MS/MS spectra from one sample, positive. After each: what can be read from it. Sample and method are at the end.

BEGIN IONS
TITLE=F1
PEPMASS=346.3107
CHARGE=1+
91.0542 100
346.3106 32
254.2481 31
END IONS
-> Likely formula C23H40NO ([M]+, ion C23H40NO+). Likely class: Benzene and substituted derivatives. Observed at 512 s.
Possible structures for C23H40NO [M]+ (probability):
CC(=O)CCCCCCCCCCCC[N+](C)(C)Cc1ccccc1 (0.06)
CCCCCCCCCCCC(=O)CC[N+](C)(C)Cc1ccccc1 (in silico) (0.04)
CCCCCCCCC(=O)CCCCC[N+](C)(C)Cc1ccccc1 (in silico) (0.03)
something else (0.87)

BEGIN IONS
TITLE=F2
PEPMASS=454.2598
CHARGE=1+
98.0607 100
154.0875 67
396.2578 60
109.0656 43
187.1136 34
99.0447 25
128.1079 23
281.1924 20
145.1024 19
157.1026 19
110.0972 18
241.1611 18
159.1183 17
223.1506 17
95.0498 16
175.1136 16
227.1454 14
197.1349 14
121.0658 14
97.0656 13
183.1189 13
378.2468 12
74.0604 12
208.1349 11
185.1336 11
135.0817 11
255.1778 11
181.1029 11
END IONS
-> Composition C27H36NO5+; not identified further. A better scan would help confirm this. Observed at 507 s.

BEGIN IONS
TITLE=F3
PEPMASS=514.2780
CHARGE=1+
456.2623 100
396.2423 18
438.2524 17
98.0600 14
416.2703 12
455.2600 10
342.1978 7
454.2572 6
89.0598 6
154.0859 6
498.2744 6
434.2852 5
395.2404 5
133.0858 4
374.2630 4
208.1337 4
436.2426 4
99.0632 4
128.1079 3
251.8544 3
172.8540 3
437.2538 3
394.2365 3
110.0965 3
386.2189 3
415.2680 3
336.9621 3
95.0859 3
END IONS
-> Composition C27H41NNaO7+; not identified further. A better scan would help confirm this. Much of the strong signal is not assigned to this ion. Observed at 507 s.

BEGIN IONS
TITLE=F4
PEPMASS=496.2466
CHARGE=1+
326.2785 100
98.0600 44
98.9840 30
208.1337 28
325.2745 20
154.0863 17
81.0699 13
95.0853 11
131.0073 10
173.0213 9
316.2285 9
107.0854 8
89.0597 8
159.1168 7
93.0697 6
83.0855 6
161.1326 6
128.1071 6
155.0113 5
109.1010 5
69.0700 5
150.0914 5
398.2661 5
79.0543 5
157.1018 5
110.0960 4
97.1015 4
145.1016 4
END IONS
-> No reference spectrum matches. No formula scored well. Small ions: 154.0863 C8H12NO2+, 107.0854 C8H11+, 98.0600 C5H8NO+, 95.0853 C7H11+, 81.0699 C6H9+. Observed at 519 s.

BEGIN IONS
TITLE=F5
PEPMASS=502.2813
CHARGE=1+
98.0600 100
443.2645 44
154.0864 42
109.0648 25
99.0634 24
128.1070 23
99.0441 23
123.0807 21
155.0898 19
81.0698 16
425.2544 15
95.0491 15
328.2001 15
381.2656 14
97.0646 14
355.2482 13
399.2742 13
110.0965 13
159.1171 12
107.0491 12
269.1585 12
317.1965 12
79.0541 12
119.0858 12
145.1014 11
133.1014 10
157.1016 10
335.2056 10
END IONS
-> Best ion formula, uncertain: C28H40NO7+. This ion alone may not settle the call. Observed at 510 s.

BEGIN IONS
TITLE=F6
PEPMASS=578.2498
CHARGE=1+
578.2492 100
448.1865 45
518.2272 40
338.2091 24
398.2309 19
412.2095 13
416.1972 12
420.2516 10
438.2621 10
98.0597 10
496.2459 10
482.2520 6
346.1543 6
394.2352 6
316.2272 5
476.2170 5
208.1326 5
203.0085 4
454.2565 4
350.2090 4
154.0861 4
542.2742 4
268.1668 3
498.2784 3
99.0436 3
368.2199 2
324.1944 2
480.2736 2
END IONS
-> Tentatively Spliceostatin F, CC(=O)OC(C)C=CC(=O)NC1CC(C)C(CC=C(C)C=CC2CC(O)(CCl)CC(CC(=O)O)O2)OC1C or a related isomer (C28H42ClNO8, [M+Na]+). Observed at 518 s.
Possible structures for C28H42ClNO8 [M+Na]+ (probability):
Spliceostatin F, CC(=O)OC(C)C=CC(=O)NC1CC(C)C(CC=C(C)C=CC2CC(O)(CCl)CC(CC(=O)O)O2)OC1C (0.41)
something else (0.59)

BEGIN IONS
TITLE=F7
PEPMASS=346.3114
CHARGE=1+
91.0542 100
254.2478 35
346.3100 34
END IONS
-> Likely formula C23H40NO ([M]+, ion C23H40NO+). Likely class: Benzene and substituted derivatives. Observed at 521 s.
Possible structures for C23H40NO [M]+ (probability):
CC(=O)CCCCCCCCCCCC[N+](C)(C)Cc1ccccc1 (0.06)
CCCCCCCCCCCC(=O)CC[N+](C)(C)Cc1ccccc1 (in silico) (0.04)
CCCCCCCCC(=O)CCCCC[N+](C)(C)Cc1ccccc1 (in silico) (0.03)
something else (0.87)

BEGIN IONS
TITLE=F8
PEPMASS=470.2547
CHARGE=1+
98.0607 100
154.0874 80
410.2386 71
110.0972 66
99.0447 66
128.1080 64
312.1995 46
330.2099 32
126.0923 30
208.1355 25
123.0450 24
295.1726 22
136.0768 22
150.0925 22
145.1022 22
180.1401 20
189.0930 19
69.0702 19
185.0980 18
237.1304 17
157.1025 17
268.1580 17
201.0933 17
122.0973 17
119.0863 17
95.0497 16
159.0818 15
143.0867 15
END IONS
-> Composition C27H36NO6+; not identified further. A better scan would help confirm this. Observed at 508 s.

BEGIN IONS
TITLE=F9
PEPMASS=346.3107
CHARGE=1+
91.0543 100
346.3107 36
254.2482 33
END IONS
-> Likely formula C23H40NO ([M]+, ion C23H40NO+). Likely class: Benzene and substituted derivatives. Observed at 517 s.
Possible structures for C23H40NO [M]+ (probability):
CC(=O)CCCCCCCCCCCC[N+](C)(C)Cc1ccccc1 (0.06)
CCCCCCCCCCCC(=O)CC[N+](C)(C)Cc1ccccc1 (in silico) (0.04)
CCCCCCCCC(=O)CCCCC[N+](C)(C)Cc1ccccc1 (in silico) (0.03)
something else (0.87)

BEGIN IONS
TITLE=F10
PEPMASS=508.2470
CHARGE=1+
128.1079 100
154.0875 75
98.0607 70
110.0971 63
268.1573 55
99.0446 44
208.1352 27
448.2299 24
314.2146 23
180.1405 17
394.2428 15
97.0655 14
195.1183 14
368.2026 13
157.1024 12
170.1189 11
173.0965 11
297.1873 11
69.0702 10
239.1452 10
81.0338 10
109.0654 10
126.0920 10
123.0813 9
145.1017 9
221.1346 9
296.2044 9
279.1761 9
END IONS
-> Best ion formula, uncertain: C27H39ClNO6+. This ion alone may not settle the call. Observed at 508 s.

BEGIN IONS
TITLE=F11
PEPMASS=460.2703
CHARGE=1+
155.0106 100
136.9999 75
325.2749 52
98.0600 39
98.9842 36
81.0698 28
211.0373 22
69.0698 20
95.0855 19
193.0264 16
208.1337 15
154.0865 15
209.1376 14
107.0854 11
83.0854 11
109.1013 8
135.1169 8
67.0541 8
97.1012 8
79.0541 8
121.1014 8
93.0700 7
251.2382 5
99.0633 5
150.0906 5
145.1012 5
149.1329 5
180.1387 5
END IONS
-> Composition C26H38NO6+; not identified further. A better scan would help confirm this. Observed at 515 s.

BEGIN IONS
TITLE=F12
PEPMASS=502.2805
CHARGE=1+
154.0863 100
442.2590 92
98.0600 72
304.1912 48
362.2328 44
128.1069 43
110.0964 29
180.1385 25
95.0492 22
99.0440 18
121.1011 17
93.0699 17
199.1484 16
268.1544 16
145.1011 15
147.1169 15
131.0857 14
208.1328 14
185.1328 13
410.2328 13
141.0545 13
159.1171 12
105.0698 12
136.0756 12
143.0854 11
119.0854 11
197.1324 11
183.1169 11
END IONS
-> Tentatively CC(=O)OC(C)C=CC(=O)NC1CC(C)C(CC=C(C)C=CC2OC(CC=O)CC3(CO3)C2O)OC1C or a related isomer (C28H41NO8, [M+H-H2O]+). Observed at 517 s.
Possible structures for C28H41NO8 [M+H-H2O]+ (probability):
Thailanstatin D, CC(=O)OC(C)C=CC(=O)NC1CC(C)C(CC=C(C)C=CC2CC3(CO3)CC(CC(=O)O)O2)OC1C (0.19)
CC(=O)OC(C)C=CC(=O)NC1CC(C)C(CC=C(C)C=CC2OC(CC=O)CC3(CO3)C2O)OC1C (0.07)
Spliceostatin D, C=C1CC(CC(=O)O)OC(C=CC(C)=CCC2OC(C)C(NC(=O)C=CC(C)OC(C)=O)CC2C)C1O (0.06)
something else (0.68)

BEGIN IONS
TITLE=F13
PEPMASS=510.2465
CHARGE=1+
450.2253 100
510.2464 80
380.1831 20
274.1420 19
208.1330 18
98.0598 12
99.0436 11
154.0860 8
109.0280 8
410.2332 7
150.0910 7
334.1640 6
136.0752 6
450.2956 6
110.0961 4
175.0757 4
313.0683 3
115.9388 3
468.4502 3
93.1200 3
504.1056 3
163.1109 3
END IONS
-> Best ion formula, uncertain: C27H37NNaO7+. This ion alone may not settle the call. Observed at 528 s.

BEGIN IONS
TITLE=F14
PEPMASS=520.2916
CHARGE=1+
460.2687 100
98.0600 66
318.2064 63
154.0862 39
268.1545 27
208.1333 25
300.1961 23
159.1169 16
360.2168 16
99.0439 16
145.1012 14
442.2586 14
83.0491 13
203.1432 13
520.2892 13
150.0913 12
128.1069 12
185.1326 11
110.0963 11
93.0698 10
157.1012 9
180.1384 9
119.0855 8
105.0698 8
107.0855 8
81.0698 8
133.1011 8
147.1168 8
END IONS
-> Tentatively CC(=O)OC(C)C=CC(=O)NC1CC(C)C(CC=C(C)C=CC2OC(CC=O)CC3(CO3)C2O)OC1C or a related isomer (C28H41NO8, [M+H]+). Observed at 515 s.
Possible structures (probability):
Thailanstatin D, CC(=O)OC(C)C=CC(=O)NC1CC(C)C(CC=C(C)C=CC2CC3(CO3)CC(CC(=O)O)O2)OC1C as [M+H]+ (0.20)
CC(=O)OC(C)C=CC(=O)NC1CC(C)C(CC=C(C)C=CC2OC(CC(=O)O)CC(CO)C2O)OC1C as [M+H-H2O]+ (0.04)
CC(=O)OC(C)C=CC(=O)NC1CC(C)C(CC=C(C)C=CC2OC(CC=O)CC3(CO3)C2O)OC1C as [M+H]+ (0.04)
something else (0.72)

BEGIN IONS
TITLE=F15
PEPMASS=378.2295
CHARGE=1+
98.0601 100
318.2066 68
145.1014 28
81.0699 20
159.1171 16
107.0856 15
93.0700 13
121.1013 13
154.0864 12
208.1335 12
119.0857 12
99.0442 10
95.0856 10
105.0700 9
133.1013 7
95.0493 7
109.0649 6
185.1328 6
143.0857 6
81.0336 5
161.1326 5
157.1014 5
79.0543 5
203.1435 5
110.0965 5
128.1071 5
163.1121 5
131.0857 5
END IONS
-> Likely formula C21H31NO5 ([M+H]+, ion C21H32NO5+). Observed at 510 s.
Possible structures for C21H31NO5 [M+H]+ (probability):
CC(=O)OC(C)C=CC(=O)NC1CC(C)C(CC=C(C)C=CC=O)OC1C (in silico) (0.18)
something else (0.82)

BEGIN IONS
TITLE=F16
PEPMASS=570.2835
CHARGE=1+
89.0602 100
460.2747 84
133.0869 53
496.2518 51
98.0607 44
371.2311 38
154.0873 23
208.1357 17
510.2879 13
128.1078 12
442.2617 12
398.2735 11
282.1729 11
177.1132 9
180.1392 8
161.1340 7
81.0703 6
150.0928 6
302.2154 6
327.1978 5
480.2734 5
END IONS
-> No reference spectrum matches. No formula scored well. Small ions: 98.0607 C5H8NO+, 89.0602 C4H9O2+, 81.0703 C6H9+. Observed at 524 s.

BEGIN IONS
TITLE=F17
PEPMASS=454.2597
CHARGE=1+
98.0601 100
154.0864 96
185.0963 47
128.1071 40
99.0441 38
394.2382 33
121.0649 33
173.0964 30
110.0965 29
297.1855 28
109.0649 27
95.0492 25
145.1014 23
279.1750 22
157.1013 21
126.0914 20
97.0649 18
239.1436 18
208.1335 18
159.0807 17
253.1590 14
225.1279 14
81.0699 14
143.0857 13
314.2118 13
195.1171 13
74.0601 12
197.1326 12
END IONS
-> Likely formula C27H39NO7 ([M+H-2H2O]+, ion C27H36NO5+). Observed at 506 s.

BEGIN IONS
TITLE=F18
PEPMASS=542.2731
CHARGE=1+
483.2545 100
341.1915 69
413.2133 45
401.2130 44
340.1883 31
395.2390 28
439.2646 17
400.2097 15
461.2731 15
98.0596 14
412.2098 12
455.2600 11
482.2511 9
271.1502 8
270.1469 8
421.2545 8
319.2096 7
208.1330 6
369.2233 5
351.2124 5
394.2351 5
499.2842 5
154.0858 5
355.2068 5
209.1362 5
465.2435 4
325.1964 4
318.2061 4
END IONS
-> Best ion formula, uncertain: C28H41NNaO8+. Observed at 513 s.

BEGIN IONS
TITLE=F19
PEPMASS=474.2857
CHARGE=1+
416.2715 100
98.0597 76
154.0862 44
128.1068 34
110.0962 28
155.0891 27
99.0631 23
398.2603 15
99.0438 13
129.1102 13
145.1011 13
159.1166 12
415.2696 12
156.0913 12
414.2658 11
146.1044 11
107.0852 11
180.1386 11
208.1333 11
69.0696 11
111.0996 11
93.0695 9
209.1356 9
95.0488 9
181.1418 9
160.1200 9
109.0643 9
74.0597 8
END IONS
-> Likely formula C27H39NO6 ([M+H]+, ion C27H40NO6+). Observed at 507 s.
Possible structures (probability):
CC(=O)OC(C)C=CC(=O)NC1CC(C)C(CC=C(C)C=CC2OC(C)CC3(CO3)C2O)OC1C as [M+H-H2O]+ (0.14)
CC(=O)OC(C)C=CC(=O)NC1CC(C)C(CC=C(C)C=CC2OCCC3(OC3C)C2O)OC1C as [M+H-H2O]+ (0.08)
ISO-Fludelone, CC1=CCC(C(C)=Cc2cc(C)on2)OC(=O)CC(O)C(C)(C)C(=O)C(C)C(O)C(C)C=CC1 as [M+H]+ (0.07)
something else (0.71)

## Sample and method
Organism or sample type: Burkholderia
Acquired on: Orbitrap ID-X
Preparation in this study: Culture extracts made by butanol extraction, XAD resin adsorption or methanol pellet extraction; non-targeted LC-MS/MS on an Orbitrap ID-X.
Medium: M9
Extract: butanol
Method: Orbitrap ID-X LC-MS/MS
Dataset: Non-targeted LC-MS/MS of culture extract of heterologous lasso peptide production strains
